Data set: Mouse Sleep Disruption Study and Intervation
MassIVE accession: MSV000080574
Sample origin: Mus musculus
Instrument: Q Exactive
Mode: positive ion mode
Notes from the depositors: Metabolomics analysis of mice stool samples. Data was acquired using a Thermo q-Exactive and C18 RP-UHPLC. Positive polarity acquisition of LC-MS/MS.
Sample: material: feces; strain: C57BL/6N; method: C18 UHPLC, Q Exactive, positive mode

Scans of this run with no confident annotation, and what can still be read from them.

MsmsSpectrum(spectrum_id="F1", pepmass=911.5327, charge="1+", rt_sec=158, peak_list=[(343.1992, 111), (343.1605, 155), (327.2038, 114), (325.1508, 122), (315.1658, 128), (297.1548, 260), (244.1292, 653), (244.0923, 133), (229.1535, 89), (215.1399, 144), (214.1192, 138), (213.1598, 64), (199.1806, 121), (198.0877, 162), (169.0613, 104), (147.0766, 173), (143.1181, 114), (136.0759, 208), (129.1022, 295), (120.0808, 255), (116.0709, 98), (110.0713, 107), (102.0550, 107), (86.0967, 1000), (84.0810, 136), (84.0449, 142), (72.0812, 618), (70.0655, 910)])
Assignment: Low-mass fragments fit 147.0766 C5H11N2O3+, 116.0709 C5H10NO2+, 102.0550 C4H8NO2+, 86.0967 C5H12N+, 84.0810 C5H10N+, 84.0449 C4H6NO+, 72.0812 C4H10N+, 70.0655 C4H8N+. Commonly read as 86.0967 (leucine or isoleucine immonium), 70.0655 (proline immonium), though other structures fit.

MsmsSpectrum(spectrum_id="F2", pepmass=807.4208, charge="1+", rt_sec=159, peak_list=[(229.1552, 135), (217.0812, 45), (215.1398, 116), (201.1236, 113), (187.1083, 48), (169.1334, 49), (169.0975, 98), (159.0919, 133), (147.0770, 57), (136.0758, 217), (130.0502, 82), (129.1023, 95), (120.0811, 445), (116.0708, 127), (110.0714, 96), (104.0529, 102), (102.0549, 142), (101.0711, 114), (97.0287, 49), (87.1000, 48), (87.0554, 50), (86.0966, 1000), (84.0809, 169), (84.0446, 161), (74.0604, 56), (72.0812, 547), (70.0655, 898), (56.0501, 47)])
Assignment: Low-mass fragments fit 159.0919 C10H11N2+, 130.0502 C5H8NO3+, 116.0708 C5H10NO2+, 102.0549 C4H8NO2+, 101.0711 C4H9N2O+, 87.0554 C3H7N2O+, 86.0966 C5H12N+, 84.0809 C5H10N+, 84.0446 C4H6NO+, 74.0604 C3H8NO+, 72.0812 C4H10N+, 70.0655 C4H8N+. Commonly read as 86.0966 (leucine or isoleucine immonium), 84.0809 (lysine or pipecolate immonium), 84.0446 (glutamate or glutamine fragment), though other structures fit.

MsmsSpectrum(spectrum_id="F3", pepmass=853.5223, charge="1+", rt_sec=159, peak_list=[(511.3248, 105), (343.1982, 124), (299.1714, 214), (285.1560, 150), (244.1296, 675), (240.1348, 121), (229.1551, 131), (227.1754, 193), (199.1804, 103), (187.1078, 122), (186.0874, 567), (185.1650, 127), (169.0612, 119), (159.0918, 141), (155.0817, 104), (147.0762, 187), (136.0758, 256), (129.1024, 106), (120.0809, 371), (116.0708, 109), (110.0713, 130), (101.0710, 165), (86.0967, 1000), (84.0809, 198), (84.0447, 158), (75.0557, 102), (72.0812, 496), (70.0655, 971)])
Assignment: Low-mass fragments fit 159.0918 C10H11N2+, 147.0762 C5H11N2O3+, 116.0708 C5H10NO2+, 110.0713 C5H8N3+, 101.0710 C4H9N2O+, 86.0967 C5H12N+, 84.0809 C5H10N+, 84.0447 C4H6NO+, 75.0557 C2H7N2O+, 72.0812 C4H10N+, 70.0655 C4H8N+. Commonly read as 86.0967 (leucine or isoleucine immonium), 84.0809 (lysine or pipecolate immonium), 84.0447 (glutamate or glutamine fragment), though other structures fit.

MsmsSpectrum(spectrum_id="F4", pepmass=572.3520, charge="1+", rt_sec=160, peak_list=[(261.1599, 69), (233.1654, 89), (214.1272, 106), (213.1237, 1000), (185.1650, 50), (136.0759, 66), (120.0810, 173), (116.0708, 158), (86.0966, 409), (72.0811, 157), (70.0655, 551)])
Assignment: Low-mass fragments fit 116.0708 C5H10NO2+, 86.0966 C5H12N+, 72.0811 C4H10N+, 70.0655 C4H8N+. Commonly read as 86.0966 (leucine or isoleucine immonium), 70.0655 (proline immonium), though other structures fit. Ranked ion formulas (unconfirmed): C32H50N3O4S+, score 0.11.

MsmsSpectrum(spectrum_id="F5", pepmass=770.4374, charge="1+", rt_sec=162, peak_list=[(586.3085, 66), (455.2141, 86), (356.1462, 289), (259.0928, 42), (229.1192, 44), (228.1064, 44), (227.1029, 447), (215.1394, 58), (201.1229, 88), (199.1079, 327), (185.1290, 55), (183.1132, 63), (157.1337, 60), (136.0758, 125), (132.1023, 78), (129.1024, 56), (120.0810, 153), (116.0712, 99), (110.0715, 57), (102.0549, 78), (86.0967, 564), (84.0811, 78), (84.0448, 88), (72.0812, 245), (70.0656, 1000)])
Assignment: Low-mass fragments fit 132.1023 C6H14NO2+, 116.0712 C5H10NO2+, 102.0549 C4H8NO2+, 86.0967 C5H12N+, 84.0811 C5H10N+, 84.0448 C4H6NO+, 72.0812 C4H10N+, 70.0656 C4H8N+. Commonly read as 86.0967 (leucine or isoleucine immonium), 70.0656 (proline immonium), though other structures fit.

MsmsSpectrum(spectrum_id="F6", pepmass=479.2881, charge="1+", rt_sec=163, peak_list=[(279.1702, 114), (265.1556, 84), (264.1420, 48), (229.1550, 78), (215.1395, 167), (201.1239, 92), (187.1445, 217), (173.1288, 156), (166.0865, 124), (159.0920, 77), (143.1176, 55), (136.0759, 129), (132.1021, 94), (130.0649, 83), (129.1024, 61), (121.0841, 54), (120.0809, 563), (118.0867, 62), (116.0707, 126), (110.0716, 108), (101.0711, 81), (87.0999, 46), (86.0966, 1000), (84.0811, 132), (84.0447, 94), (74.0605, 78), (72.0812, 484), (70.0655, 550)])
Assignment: Ion C24H39N4O6+, likely [M+H]+ of C24H38N4O6; structure open.
Peaks: 70.0655: C4H8N+; 72.0812: C4H10N+; 74.0605: C3H8NO+; 84.0447: C4H6NO+; 84.0811: C5H10N+; 86.0966: C5H12N+; 101.0711: C4H9N2O+; 110.0716: C5H8N3+; 116.0707: C5H10NO2+; 118.0867: C5H12NO2+; 130.0649: C9H8N+; 132.1021: C6H14NO2+; 136.0759: C8H10NO+; 143.1176: C7H15N2O+; 159.0920: C10H11N2+; 166.0865: C9H12NO2+; 173.1288: C8H17N2O2+; 187.1445: C9H19N2O2+; 201.1239: C9H17N2O3+; 215.1395: C10H19N2O3+; 229.1550: C11H21N2O3+; 265.1556: C14H21N2O3+; 279.1702: C15H23N2O3+

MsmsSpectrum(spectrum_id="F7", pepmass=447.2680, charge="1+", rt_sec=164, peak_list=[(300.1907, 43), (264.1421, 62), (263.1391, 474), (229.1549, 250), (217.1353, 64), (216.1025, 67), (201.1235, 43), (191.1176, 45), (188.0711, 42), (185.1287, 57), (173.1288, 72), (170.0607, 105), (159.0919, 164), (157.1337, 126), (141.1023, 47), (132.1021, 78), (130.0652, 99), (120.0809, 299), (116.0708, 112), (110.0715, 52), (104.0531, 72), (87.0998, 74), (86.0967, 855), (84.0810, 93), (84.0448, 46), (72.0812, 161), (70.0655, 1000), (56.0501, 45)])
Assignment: Low-mass fragments fit 159.0919 C10H11N2+, 130.0652 C9H8N+, 116.0708 C5H10NO2+, 86.0967 C5H12N+, 84.0810 C5H10N+, 72.0812 C4H10N+, 70.0655 C4H8N+. Commonly read as 159.0919 (tryptophan immonium), 86.0967 (leucine or isoleucine immonium), 70.0655 (proline immonium), though other structures fit. Ranked ion formulas (unconfirmed): C25H39N2O3S+, score 0.33.

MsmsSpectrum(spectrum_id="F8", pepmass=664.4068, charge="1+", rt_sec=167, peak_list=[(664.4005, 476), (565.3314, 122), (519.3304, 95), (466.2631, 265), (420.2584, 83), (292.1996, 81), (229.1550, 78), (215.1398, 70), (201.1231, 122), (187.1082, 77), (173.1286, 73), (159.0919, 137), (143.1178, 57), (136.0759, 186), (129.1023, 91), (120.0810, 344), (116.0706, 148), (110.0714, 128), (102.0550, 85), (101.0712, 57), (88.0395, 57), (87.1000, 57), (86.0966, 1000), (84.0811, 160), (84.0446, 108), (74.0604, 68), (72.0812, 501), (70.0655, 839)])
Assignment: Low-mass fragments fit 159.0919 C10H11N2+, 116.0706 C5H10NO2+, 102.0550 C4H8NO2+, 101.0712 C4H9N2O+, 88.0395 C3H6NO2+, 86.0966 C5H12N+, 84.0811 C5H10N+, 84.0446 C4H6NO+, 74.0604 C3H8NO+, 72.0812 C4H10N+, 70.0655 C4H8N+. Commonly read as 86.0966 (leucine or isoleucine immonium), 84.0811 (lysine or pipecolate immonium), 70.0655 (proline immonium), though other structures fit.

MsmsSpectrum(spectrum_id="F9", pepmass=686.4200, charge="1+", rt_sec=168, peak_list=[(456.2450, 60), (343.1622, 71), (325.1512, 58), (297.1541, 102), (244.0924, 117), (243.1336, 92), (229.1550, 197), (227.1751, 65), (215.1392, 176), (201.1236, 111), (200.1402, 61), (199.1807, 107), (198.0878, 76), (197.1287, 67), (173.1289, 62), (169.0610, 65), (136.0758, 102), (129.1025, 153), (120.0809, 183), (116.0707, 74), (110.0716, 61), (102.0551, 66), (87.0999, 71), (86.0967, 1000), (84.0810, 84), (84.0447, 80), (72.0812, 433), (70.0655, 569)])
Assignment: Low-mass fragments fit 169.0610 C7H9N2O3+, 116.0707 C5H10NO2+, 102.0551 C4H8NO2+, 86.0967 C5H12N+, 84.0810 C5H10N+, 84.0447 C4H6NO+, 72.0812 C4H10N+, 70.0655 C4H8N+. Commonly read as 86.0967 (leucine or isoleucine immonium), 70.0655 (proline immonium), though other structures fit.

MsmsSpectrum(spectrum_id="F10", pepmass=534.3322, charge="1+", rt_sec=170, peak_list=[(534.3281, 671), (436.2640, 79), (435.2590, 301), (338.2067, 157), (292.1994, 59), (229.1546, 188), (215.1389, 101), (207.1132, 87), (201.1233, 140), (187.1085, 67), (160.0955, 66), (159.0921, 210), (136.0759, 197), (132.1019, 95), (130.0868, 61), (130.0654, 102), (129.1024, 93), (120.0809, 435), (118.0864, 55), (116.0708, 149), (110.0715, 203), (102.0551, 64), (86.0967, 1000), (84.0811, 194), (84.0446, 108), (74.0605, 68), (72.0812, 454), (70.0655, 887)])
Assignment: Low-mass fragments fit 159.0921 C10H11N2+, 130.0868 C6H12NO2+, 130.0654 C9H8N+, 118.0864 C5H12NO2+, 116.0708 C5H10NO2+, 102.0551 C4H8NO2+, 86.0967 C5H12N+, 84.0811 C5H10N+, 84.0446 C4H6NO+, 74.0605 C3H8NO+, 72.0812 C4H10N+, 70.0655 C4H8N+. Commonly read as 159.0921 (tryptophan immonium), 86.0967 (leucine or isoleucine immonium), 84.0811 (lysine or pipecolate immonium), though other structures fit. Ranked ion formulas (unconfirmed): C32H44N3O4+, score 0.13.

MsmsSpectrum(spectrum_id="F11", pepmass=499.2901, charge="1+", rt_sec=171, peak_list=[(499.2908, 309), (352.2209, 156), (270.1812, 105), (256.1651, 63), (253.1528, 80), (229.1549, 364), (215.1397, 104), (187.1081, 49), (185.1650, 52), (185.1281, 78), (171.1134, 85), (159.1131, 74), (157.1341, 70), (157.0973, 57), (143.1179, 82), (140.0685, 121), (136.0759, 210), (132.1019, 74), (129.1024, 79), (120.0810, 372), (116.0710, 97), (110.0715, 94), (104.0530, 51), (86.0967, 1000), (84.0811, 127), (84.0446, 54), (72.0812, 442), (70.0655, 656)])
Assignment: Ion C25H40N4NaO5+, likely [M+Na]+ of C25H40N4O5; structure open. Likely class: Polypeptides. This ion alone may not settle the call.
Peaks: 70.0655: C4H8N+; 72.0812: C4H10N+; 84.0446: C4H6NO+; 84.0811: C5H10N+; 86.0967: C5H12N+; 110.0715: C5H8N3+; 116.0710: C5H10NO2+; 132.1019: C6H14NO2+; 136.0759: C8H10NO+; 140.0685: C5H11NNaO2+; 143.1179: C7H15N2O+; 157.0973: C7H13N2O2+; 157.1341: C8H17N2O+; 159.1131: C7H15N2O2+; 171.1134: C8H15N2O2+; 185.1281: C9H17N2O2+; 185.1650: C10H21N2O+; 187.1081: C8H15N2O3+; 229.1549: C11H21N2O3+; 253.1528: C11H22N2NaO3+; 256.1651: C12H22N3O3+; 270.1812: C13H24N3O3+; 352.2209: C16H31N3NaO4+; 499.2908: C25H40N4NaO5+ precursor

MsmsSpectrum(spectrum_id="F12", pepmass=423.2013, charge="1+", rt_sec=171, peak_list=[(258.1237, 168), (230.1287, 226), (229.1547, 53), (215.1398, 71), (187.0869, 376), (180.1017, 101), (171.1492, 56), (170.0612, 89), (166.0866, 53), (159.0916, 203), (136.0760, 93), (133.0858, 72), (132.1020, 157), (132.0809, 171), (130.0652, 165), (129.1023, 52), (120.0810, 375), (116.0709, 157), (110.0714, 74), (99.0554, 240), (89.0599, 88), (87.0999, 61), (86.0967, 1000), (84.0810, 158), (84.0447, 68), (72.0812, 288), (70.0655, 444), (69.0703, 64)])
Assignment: Low-mass fragments fit 159.0916 C10H11N2+, 136.0760 C8H10NO+, 132.0809 C9H10N+, 130.0652 C9H8N+, 116.0709 C5H10NO2+, 99.0554 C4H7N2O+, 89.0599 C4H9O2+, 86.0967 C5H12N+, 84.0810 C5H10N+, 84.0447 C4H6NO+, 72.0812 C4H10N+, 70.0655 C4H8N+, 69.0703 C5H9+. Commonly read as 159.0916 (tryptophan immonium), 130.0652 (indole methylene), 86.0967 (leucine or isoleucine immonium), though other structures fit.

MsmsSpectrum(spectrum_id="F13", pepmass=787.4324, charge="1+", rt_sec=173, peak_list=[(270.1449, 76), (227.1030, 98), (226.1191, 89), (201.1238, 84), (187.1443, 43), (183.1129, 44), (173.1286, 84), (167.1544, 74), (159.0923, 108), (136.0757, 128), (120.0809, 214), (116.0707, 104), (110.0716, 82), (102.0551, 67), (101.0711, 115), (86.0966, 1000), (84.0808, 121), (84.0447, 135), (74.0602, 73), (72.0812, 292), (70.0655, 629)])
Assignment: Low-mass fragments fit 167.1544 C10H19N2+, 159.0923 C10H11N2+, 116.0707 C5H10NO2+, 102.0551 C4H8NO2+, 101.0711 C4H9N2O+, 86.0966 C5H12N+, 84.0808 C5H10N+, 84.0447 C4H6NO+, 74.0602 C3H8NO+, 72.0812 C4H10N+, 70.0655 C4H8N+. Commonly read as 86.0966 (leucine or isoleucine immonium), 70.0655 (proline immonium), though other structures fit.

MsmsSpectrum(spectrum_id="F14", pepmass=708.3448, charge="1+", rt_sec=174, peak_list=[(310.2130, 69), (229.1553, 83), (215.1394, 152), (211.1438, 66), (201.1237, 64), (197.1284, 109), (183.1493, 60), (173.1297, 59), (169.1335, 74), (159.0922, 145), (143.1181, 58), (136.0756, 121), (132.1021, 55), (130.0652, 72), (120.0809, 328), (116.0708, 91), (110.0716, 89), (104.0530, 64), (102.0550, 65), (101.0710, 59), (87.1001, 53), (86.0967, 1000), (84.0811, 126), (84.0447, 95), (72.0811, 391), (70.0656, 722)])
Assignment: Low-mass fragments fit 159.0922 C10H11N2+, 130.0652 C9H8N+, 116.0708 C5H10NO2+, 102.0550 C4H8NO2+, 101.0710 C4H9N2O+, 86.0967 C5H12N+, 84.0811 C5H10N+, 84.0447 C4H6NO+, 72.0811 C4H10N+, 70.0656 C4H8N+. Commonly read as 86.0967 (leucine or isoleucine immonium), 70.0656 (proline immonium), though other structures fit.

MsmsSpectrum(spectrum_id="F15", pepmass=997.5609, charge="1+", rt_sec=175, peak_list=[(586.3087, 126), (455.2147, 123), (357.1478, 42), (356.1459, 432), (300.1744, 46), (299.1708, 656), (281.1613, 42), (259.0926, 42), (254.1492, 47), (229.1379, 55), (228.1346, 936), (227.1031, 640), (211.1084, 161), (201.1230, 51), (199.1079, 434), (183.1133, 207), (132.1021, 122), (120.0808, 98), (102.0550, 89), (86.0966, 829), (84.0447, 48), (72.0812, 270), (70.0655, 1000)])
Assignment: Low-mass fragments fit 102.0550 C4H8NO2+, 86.0966 C5H12N+, 72.0812 C4H10N+, 70.0655 C4H8N+. Commonly read as 86.0966 (leucine or isoleucine immonium), 70.0655 (proline immonium), though other structures fit.
